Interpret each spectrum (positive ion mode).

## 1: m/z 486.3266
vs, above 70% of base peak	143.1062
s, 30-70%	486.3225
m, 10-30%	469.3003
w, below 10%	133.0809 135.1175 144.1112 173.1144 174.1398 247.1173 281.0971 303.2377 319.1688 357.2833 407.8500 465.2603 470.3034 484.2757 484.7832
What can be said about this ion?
Precursor loses NH3 to 469.3003. Ion formula probably C22H48NO10+. Another ion of the same compound would help confirm this. (p = 0.81). tR 4.3 min.

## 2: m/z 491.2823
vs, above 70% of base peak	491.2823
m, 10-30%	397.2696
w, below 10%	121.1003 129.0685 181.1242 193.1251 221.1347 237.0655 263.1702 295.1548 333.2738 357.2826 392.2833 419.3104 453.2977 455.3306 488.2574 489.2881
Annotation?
Ion formula probably C22H44NaO10+. Another ion of the same compound would help confirm this. tR 4.4 min.

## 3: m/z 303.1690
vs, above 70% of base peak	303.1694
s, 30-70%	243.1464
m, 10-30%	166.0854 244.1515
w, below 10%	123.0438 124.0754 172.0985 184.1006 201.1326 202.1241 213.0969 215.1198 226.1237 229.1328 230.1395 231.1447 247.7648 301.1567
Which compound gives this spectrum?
The ion is C17H23N2O3+. This scan alone may not settle the call. tR 4.4 min.

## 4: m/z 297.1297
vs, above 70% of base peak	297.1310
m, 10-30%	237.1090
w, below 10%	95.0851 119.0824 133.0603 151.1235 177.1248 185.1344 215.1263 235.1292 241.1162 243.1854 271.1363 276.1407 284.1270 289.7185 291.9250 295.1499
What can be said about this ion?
Precursor loses C2H4O2 to 237.1090. Peaks explained: 237.1090 C11H18NaO4+, 235.1292 C12H20NaO3+, 95.0851 C7H11+. Ion formula probably C13H22NaO6+. (p = 0.59). tR 4.4 min.

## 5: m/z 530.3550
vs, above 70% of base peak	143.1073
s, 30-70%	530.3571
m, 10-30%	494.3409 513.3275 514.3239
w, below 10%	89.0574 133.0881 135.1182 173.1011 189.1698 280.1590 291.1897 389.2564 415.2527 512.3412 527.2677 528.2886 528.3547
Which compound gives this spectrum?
Precursor loses NH3 to 513.3275. By mass alone: 143.1073 C8H15O2+. No formula scored well. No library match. tR 4.4 min.

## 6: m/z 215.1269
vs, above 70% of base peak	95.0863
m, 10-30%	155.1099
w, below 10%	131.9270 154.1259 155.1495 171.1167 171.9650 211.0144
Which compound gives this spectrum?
Likely formula C11H18O4 ([M+H]+, ion C11H19O4+). This scan alone may not settle the call. (p = 0.81). tR 4.4 min.
Chance of each structure for C11H18O4 [M+H]+: [2-(acetyloxymethyl)cyclopentyl]methyl acetate, CC(=O)OCC1CCCC1COC(C)=O 0.09; [1-(acetyloxymethyl)cyclopentyl]methyl acetate, CC(=O)OCC1(COC(C)=O)CCCC1 0.05; [(1R,2R)-2-acetyloxycycloheptyl] acetate, CC(=O)OC1CCCCCC1OC(C)=O 0.03; other 0.83

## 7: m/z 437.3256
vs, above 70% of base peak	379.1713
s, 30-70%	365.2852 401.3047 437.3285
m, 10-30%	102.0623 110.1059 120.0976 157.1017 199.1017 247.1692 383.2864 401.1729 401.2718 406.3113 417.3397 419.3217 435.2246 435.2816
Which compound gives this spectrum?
Precursor loses 2 H2O to 401.3047. Ion formula probably C26H45O5+. This scan alone may not settle the call. Some main peaks are unassigned, so the spectrum may be mixed. tR 4.4 min.

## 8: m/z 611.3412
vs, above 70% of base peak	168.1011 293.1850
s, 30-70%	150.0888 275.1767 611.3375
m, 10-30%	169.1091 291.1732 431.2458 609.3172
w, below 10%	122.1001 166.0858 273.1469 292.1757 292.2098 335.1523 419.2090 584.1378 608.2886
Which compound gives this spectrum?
Likely formula C33H46N4O7 ([M+H]+, ion C33H47N4O7+). This scan alone may not settle the call. (p = 0.77). tR 4.3 min.

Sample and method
Sample origin: Homo sapiens
Mass spectrometer: maXis
Study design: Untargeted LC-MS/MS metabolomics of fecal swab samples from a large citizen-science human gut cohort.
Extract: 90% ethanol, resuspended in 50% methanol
Material: feces
Clinical group: unhealthy (not otherwise specified)
Dataset: AmericanGut3K dataset
Repository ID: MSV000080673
